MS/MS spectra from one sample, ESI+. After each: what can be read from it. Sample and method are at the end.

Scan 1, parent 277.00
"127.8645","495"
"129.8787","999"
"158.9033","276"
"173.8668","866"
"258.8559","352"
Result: Reads as inorganic or metal-containing ion. This scan alone may not settle the call. Estimated probability 0.78. Eluted at 3.2 min.

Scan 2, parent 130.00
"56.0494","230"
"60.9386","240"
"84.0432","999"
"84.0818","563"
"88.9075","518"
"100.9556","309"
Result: Reads as inorganic or metal-containing ion. This scan alone may not settle the call. Estimated probability 0.78. Eluted at 3.2 min.

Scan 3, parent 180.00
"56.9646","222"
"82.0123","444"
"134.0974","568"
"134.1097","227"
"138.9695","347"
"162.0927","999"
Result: Reads as inorganic or metal-containing ion. This scan alone may not settle the call. Estimated probability 0.78. Eluted at 3.2 min.

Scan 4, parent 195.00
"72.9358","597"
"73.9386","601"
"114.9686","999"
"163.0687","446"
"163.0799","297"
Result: Reads as inorganic or metal-containing ion. This scan alone may not settle the call. Estimated probability 0.78. Eluted at 3.2 min.

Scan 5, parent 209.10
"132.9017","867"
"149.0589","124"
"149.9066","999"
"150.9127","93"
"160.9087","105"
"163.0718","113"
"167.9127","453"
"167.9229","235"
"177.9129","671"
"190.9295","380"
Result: Reads as inorganic or metal-containing ion. Estimated probability 0.80. Eluted at 3.2 min.

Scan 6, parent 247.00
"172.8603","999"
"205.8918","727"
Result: Reads as inorganic or metal-containing ion. This scan alone may not settle the call. Estimated probability 0.78. Eluted at 3.2 min.

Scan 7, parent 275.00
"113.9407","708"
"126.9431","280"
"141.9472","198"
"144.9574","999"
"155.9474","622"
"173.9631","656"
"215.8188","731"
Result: Reads as inorganic or metal-containing ion. This scan alone may not settle the call. Estimated probability 0.78. Eluted at 3.2 min.

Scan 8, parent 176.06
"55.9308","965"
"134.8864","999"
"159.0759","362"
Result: Reads as inorganic or metal-containing ion. This scan alone may not settle the call. Estimated probability 0.78. Eluted at 3.2 min.

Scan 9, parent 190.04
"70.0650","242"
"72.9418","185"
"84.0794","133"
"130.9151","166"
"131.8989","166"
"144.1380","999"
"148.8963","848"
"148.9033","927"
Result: Reads as inorganic or metal-containing ion. This scan alone may not settle the call. Estimated probability 0.78. Eluted at 3.2 min.

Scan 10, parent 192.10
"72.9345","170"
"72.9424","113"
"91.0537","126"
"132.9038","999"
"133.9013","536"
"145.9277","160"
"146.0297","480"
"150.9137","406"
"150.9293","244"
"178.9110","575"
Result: Reads as inorganic or metal-containing ion. This scan alone may not settle the call. Estimated probability 0.78. Eluted at 3.2 min.

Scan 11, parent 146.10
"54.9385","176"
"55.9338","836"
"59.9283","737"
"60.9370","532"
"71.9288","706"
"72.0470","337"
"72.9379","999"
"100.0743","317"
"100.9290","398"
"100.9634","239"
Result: Reads as inorganic or metal-containing ion. Estimated probability 0.80. Eluted at 3.2 min.

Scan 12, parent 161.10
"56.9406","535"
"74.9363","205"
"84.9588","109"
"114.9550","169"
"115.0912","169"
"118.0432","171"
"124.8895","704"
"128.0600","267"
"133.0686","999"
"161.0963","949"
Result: Reads as inorganic or metal-containing ion. This scan alone may not settle the call. Estimated probability 0.78. Eluted at 3.2 min.

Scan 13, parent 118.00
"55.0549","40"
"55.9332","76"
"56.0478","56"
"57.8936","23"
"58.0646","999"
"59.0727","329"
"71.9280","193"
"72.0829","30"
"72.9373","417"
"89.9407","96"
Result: Reads as inorganic or metal-containing ion. Estimated probability 0.80. Eluted at 3.2 min.

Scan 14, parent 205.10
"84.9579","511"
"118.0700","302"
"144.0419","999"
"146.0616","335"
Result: Reads as inorganic or metal-containing ion. This scan alone may not settle the call. Estimated probability 0.78. The spectrum may be mixed. Eluted at 3.2 min.

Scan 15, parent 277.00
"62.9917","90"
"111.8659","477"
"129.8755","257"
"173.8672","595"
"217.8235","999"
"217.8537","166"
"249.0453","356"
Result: Reads as inorganic or metal-containing ion. Estimated probability 0.80. Eluted at 3.2 min.

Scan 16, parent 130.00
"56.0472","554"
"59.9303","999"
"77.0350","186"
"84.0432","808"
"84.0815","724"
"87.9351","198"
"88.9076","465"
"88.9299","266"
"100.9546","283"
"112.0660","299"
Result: Reads as inorganic or metal-containing ion. This scan alone may not settle the call. Estimated probability 0.78. Eluted at 3.2 min.

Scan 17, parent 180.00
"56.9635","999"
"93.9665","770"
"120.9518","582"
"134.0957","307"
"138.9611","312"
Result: Reads as inorganic or metal-containing ion. This scan alone may not settle the call. Estimated probability 0.78. Eluted at 3.2 min.

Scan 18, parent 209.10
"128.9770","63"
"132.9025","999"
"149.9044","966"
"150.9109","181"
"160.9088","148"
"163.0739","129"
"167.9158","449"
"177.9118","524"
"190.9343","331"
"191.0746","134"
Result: Reads as inorganic or metal-containing ion. Estimated probability 0.80. The spectrum may be mixed. Eluted at 3.2 min.

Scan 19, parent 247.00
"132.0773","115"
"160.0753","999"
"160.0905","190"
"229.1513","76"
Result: Reads as inorganic or metal-containing ion. This scan alone may not settle the call. Estimated probability 0.78. Eluted at 3.2 min.

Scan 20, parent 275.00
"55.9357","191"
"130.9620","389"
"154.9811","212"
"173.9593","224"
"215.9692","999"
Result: Reads as inorganic or metal-containing ion. This scan alone may not settle the call. Estimated probability 0.78. Eluted at 3.2 min.

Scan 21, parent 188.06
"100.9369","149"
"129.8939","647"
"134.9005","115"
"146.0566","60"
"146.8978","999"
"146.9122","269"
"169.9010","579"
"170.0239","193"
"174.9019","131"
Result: Reads as inorganic or metal-containing ion. This scan alone may not settle the call. Estimated probability 0.78. Eluted at 3.2 min.

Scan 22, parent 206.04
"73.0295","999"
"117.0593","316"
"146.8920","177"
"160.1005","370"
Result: Reads as siloxane background ion. This scan alone may not settle the call. Estimated probability 0.93. Eluted at 3.2 min.

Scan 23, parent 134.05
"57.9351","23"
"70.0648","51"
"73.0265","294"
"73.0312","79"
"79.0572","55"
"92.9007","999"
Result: Reads as inorganic or metal-containing ion. Estimated probability 0.80. Eluted at 3.2 min.

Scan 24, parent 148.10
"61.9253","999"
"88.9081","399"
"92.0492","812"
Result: Reads as inorganic or metal-containing ion. This scan alone may not settle the call. Estimated probability 0.78. Eluted at 3.3 min.

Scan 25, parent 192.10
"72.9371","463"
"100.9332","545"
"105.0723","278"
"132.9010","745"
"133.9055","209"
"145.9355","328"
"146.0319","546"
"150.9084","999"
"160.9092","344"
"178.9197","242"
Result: Reads as inorganic or metal-containing ion. Estimated probability 0.80. Eluted at 3.3 min.

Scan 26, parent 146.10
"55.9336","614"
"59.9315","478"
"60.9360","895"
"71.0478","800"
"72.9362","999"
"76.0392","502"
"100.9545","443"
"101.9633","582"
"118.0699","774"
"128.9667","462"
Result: Reads as inorganic or metal-containing ion. This scan alone may not settle the call. Estimated probability 0.78. Eluted at 3.3 min.

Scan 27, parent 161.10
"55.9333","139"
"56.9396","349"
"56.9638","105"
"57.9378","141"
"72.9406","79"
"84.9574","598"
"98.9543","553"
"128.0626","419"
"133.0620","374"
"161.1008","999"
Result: Reads as inorganic or metal-containing ion. This scan alone may not settle the call. Estimated probability 0.78. Eluted at 3.3 min.

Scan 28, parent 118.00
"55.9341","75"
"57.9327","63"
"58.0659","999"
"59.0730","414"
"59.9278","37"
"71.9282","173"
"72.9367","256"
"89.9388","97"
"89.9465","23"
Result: Reads as inorganic or metal-containing ion. This scan alone may not settle the call. Estimated probability 0.78. Eluted at 3.3 min.

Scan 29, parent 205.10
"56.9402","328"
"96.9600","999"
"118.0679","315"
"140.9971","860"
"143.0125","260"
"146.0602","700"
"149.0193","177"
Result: Reads as inorganic or metal-containing ion. This scan alone may not settle the call. Estimated probability 0.78. Eluted at 3.3 min.

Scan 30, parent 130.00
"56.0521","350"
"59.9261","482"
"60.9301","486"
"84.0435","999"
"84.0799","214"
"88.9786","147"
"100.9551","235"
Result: Reads as inorganic or metal-containing ion. This scan alone may not settle the call. Estimated probability 0.78. Eluted at 3.3 min.

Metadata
Source: Mus musculus
Instrument: ABI Sciex 5600 TripleTOF
Study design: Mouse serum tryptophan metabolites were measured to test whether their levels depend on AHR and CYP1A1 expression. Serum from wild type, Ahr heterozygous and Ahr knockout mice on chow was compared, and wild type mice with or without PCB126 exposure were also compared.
Run details: material: serum; genotype: wild type; treatment: none (chow diet); chromatography: Reversed phase; ACQUITY UPLC BEH C18 (100 x 2.1mm,1.7um)
Data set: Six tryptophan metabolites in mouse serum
